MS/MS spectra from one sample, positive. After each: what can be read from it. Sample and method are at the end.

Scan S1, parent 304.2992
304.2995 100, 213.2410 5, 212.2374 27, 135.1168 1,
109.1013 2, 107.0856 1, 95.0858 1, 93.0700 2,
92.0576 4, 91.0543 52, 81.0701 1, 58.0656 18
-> Likely Benzododecinium, CCCCCCCCCCCC[N+](C)(C)Cc1ccccc1 or a close isomer (C21H38N, [M]+). Class: Benzene and substituted derivatives. Estimated probability 0.82. tR 309 s.
Structure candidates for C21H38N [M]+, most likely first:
  Benzododecinium, CCCCCCCCCCCC[N+](C)(C)Cc1ccccc1: 0.82
  other: 0.18

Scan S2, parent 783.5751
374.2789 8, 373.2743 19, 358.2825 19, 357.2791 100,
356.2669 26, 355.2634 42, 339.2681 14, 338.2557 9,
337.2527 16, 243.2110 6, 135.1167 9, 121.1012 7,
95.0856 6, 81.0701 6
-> Fragments: 373.2743 C24H37O3+, 357.2791 C24H37O2+, 355.2634 C24H35O2+. [M+H]+ of C48H78O8; a weak lead is CC(CCC(=O)O)C1CCC2C3C(O)CC4CC(OC(=O)CCC(C)C5CCC6C7C(O)CC8CC(O)CCC8(C)C7CC(O)C56C)CCC4(C)C3CCC12C or something close to it. Estimated probability 0.51. tR 300 s.
Structure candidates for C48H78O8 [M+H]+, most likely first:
  CC(CCC(=O)O)C1CCC2C3C(O)CC4CC(OC(=O)CCC(C)C5CCC6C7C(O)CC8CC(O)CCC8(C)C7CC(O)C56C)CCC4(C)C3CCC12C: 0.38
  CC(CCC(=O)OC1CCC2(C)C(C1)CC(O)C1C2CC(O)C2(C)C(C(C)CCC(=O)O)CCC12)C1CCC2C3CCC4CC(O)CCC4(C)C3CC(O)C12C: 0.10
  CC(CCC(=O)OC1CCC2(C)C(C1)CC(O)C1C2CC(O)C2(C)C(C(C)CCC(=O)O)CCC12)C1CCC2C3C(O)CC4CC(O)CCC4(C)C3CCC12C: 0.07
  other: 0.45

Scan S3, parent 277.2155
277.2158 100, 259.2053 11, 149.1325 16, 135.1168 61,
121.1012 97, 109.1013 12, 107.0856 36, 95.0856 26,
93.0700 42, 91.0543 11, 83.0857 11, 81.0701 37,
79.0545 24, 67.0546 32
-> Neutral losses: H2O to 259.2053. Ion formula probably C16H30NaO2+. This ion alone may not settle the call. Estimated probability 0.89. tR 309 s.

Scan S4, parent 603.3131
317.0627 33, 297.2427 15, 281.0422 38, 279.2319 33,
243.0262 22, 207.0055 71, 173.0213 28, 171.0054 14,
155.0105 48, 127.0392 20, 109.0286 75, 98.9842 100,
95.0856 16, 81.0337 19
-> Ion formula probably C26H52O13P+. Estimated probability 0.54. tR 303 s.

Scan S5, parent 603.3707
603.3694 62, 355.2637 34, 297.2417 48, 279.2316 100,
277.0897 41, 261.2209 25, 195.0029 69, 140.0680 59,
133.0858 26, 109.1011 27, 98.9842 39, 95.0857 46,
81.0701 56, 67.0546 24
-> Fragments with one fitting formula: 109.1011 C8H13+, 95.0857 C7H11+, 81.0701 C6H9+. tR 307 s.

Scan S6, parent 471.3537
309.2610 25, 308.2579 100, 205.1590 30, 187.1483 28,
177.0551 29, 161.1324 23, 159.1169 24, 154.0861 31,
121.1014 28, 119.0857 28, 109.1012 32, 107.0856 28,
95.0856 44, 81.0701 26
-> Fragments with one fitting formula: 121.1014 C9H13+, 109.1012 C8H13+, 95.0856 C7H11+. Tentative formulas, best first: C24H47N4O5+, score 0.13. tR 303 s.

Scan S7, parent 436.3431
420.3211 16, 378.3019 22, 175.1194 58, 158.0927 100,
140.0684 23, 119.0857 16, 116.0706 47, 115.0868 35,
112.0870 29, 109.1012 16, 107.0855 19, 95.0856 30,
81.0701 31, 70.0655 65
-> Composition C26H46NO4+; not identified further. This scan alone may not settle the call. Estimated probability 0.96. tR 300 s.

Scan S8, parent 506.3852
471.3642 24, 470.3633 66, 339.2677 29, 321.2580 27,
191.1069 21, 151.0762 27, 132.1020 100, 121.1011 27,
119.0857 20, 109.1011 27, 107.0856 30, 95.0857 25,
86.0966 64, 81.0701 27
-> Neutral losses: 2 H2O to 470.3633. Fragments: 470.3633 C30H48NO3+, 132.1020 C6H14NO2+, 86.0966 C5H12N+. [M+H]+ of C30H51NO5; a weak lead is Ile-CDCA, CCC(C)C(NC(=O)CCC(C)C1CCC2C3C(O)CC4CC(O)CCC4(C)C3CCC12C)C(=O)O or something close to it. Class: Steroids and steroid derivatives. Estimated probability 0.66. tR 305 s.

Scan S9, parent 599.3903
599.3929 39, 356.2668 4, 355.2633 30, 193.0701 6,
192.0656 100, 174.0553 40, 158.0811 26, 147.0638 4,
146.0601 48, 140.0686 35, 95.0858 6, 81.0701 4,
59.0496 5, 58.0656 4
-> Fragments with one fitting formula: 95.0858 C7H11+, 59.0496 C3H7O+. tR 302 s.

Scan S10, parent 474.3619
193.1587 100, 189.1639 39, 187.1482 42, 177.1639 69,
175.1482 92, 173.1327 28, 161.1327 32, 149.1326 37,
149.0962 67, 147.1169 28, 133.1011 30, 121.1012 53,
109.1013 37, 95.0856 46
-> Fragments with one fitting formula: 149.1326 C11H17+, 121.1012 C9H13+, 95.0856 C7H11+. Tentative formulas, best first: C26H52NO4S+, score 0.44. tR 308 s.

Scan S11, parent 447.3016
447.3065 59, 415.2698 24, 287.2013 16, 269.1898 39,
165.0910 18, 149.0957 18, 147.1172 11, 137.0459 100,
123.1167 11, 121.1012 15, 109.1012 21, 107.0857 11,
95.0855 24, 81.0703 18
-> Fragments with one fitting formula: 109.1012 C8H13+, 95.0855 C7H11+, 81.0703 C6H9+. tR 302 s.

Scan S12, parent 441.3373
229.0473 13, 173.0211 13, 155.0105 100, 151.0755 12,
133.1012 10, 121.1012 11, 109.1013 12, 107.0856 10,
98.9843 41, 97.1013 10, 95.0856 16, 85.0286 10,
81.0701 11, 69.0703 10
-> Composition C29H45O3+; not identified further. This scan alone may not settle the call. Much of the strong signal is not assigned to this ion. tR 306 s.

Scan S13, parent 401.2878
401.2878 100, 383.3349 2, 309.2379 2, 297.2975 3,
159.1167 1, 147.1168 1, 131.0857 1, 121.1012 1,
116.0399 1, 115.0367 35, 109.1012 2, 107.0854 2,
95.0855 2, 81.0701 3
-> Main product ions: 115.0367 C3H8NaO3+, 107.0854 C8H11+, 95.0855 C7H11+, 81.0701 C6H9+. C20H42NaO6+; most likely C20H42O6 as [M+Na]+. No structure assigned. Estimated probability 0.72. tR 308 s.

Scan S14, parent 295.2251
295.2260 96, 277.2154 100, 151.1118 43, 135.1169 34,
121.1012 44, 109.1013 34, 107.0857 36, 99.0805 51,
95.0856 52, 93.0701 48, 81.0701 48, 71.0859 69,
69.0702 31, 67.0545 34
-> Neutral losses: H2O to 277.2154. Assigned ions: 277.2154 C18H29O2+, 99.0805 C6H11O+, 95.0856 C7H11+, 93.0701 C7H9+, 81.0701 C6H9+, 71.0859 C5H11+. Tentatively the lipid FA 18:3;O (C18H30O3, [M+H]+). Estimated probability 0.54. tR 303 s.

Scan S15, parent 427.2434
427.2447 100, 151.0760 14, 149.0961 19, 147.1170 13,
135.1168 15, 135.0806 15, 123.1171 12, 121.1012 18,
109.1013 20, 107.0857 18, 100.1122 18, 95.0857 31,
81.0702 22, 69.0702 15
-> Fragments with one fitting formula: 109.1013 C8H13+, 95.0857 C7H11+, 81.0702 C6H9+. Tentative formulas, best first: C21H35N2O7+, score 0.21. tR 309 s.

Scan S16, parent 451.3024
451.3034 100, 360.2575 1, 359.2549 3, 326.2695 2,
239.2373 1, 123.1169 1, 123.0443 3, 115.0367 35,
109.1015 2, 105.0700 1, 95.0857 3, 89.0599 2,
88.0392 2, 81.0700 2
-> C24H44NaO6+; most likely C24H44O6 as [M+Na]+. No structure assigned. Estimated probability 0.73. tR 310 s.

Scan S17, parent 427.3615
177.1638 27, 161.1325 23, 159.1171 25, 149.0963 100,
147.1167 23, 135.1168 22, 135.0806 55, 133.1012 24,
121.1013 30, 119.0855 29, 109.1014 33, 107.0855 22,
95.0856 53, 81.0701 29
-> Fragments with one fitting formula: 121.1013 C9H13+, 109.1014 C8H13+, 95.0856 C7H11+. Tentative formulas, best first: C23H47N4O3+, score 0.53. The first would be C23H46N4O3 as [M+H]+. tR 303 s.

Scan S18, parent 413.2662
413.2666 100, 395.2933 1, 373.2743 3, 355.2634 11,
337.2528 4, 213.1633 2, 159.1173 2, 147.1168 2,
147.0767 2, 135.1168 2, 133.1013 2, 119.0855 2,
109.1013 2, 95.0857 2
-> C24H38NaO4+; most likely C24H38O4 as [M+Na]+. No structure assigned. Class: Steroids and steroid derivatives. Estimated probability 0.97. tR 300 s.
Structure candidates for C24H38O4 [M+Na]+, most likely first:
  Apocholic acid, CC(CCC(=O)O)C1CCC2=C3CCC4CC(O)CCC4(C)C3CC(O)C21C: 0.21
  3a,7k-chenodeoxy-cholic-acid, CC(CCC(=O)O)C1CCC2C3C(=O)CC4CC(O)CCC4(C)C3CCC12C: 0.19
  6beta-Hydroxy-3-oxo-5beta-cholan-24-oic Acid, CC(CCC(=O)O)C1CCC2C3CC(O)C4CC(=O)CCC4(C)C3CCC12C: 0.06
  3beta-Hydroxy-11-oxo-5beta-cholan-24-oic Acid, CC(CCC(=O)O)C1CCC2C3CCC4CC(O)CCC4(C)C3C(=O)CC12C: 0.06
  other: 0.48

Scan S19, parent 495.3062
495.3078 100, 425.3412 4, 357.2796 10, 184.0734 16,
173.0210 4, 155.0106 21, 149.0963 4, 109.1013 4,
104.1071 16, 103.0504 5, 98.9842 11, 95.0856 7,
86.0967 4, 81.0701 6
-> Fragments with one fitting formula: 104.1071 C5H14NO+, 95.0856 C7H11+, 81.0701 C6H9+. Often a marker: 104.1071 (choline); isomers are possible. tR 299 s.

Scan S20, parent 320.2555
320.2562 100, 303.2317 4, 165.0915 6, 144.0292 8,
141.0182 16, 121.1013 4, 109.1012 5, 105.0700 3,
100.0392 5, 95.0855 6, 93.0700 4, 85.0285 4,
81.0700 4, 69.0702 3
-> Fragments with one fitting formula: 109.1012 C8H13+, 100.0392 C4H6NO2+, 95.0855 C7H11+. tR 301 s.

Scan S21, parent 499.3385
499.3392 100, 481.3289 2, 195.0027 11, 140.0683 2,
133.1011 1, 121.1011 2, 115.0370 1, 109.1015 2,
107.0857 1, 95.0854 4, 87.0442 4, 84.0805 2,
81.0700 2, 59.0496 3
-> Neutral losses: H2O to 481.3289. Fragments with one fitting formula: 95.0854 C7H11+, 87.0442 C4H7O2+, 59.0496 C3H7O+. tR 303 s.

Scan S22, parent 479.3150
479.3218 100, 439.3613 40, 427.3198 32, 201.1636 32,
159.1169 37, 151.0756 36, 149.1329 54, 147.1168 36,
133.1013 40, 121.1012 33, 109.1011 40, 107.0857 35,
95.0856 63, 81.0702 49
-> Fragments with one fitting formula: 149.1329 C11H17+, 95.0856 C7H11+, 81.0702 C6H9+. Tentative formulas, best first: C31H43O4+, score 0.37. tR 308 s.

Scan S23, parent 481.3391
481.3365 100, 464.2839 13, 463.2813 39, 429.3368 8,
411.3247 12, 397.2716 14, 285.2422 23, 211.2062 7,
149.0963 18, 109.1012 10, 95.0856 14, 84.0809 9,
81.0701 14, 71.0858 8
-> Fragments with one fitting formula: 109.1012 C8H13+, 95.0856 C7H11+, 81.0701 C6H9+. tR 307 s.

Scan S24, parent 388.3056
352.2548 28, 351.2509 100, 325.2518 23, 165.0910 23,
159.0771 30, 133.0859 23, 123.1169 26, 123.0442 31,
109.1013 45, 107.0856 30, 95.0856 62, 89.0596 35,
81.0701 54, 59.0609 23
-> Ion formula probably C21H42NO5+. This ion alone may not settle the call. Estimated probability 0.56. tR 306 s.

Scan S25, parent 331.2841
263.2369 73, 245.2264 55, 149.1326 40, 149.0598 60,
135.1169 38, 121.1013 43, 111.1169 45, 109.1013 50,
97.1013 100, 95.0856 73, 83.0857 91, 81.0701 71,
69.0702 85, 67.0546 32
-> [M+H]+ of C19H38O4; a weak lead is methyl 10,18-dihydroxyoctadecanoate, COC(=O)CCCCCCCCC(O)CCCCCCCCO or something close to it. Class: Fatty Acyls. Estimated probability 0.51. tR 305 s.
Structure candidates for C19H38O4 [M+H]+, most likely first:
  methyl 9,18-dihydroxyoctadecanoate, COC(=O)CCCCCCCC(O)CCCCCCCCCO: 0.18
  methyl 10,18-dihydroxyoctadecanoate, COC(=O)CCCCCCCCC(O)CCCCCCCCO: 0.16
  methyl 9,10-dihydroxyoctadecanoate, CCCCCCCCC(O)C(O)CCCCCCCC(=O)OC: 0.04
  other: 0.62

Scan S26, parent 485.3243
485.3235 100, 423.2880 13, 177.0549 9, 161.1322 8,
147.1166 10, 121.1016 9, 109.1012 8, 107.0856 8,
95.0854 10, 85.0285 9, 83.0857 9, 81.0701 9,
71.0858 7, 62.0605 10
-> Fragments with one fitting formula: 147.1166 C11H15+, 95.0854 C7H11+, 62.0605 C2H8NO+. Tentative formulas, best first: C25H45N2O7+, score 0.16. tR 304 s.

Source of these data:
Organism: Mus musculus
Instrument: Q Exactive
This injection: method: C18 UHPLC, Q Exactive, positive mode; strain: C57BL/6N; material: feces
Title: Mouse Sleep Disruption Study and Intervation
Tags: Sleep Disruption
MassIVE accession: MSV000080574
